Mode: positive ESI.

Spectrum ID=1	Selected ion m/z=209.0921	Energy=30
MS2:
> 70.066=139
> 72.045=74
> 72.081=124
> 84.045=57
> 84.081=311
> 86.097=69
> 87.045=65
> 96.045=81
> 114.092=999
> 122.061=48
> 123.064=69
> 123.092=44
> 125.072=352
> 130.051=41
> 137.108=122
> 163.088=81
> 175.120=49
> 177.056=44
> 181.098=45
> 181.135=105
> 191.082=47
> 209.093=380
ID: Best ion formula, uncertain: C10H13N2O3+. This scan alone may not settle the call.

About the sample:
MS platform: Thermo Orbitrap Exploris 480
Preparation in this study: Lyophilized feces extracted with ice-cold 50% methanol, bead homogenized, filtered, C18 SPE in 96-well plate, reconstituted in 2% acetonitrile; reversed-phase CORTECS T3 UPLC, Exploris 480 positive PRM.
Sample metadata: material: feces; clinical group: healthy control; extract: 50% methanol, C18 solid phase extraction; sample source: Fecal sample; chromatography: Reversed phase; CORTECS UPLC T3 (50 x 2.1mm, 1.6um)
Project: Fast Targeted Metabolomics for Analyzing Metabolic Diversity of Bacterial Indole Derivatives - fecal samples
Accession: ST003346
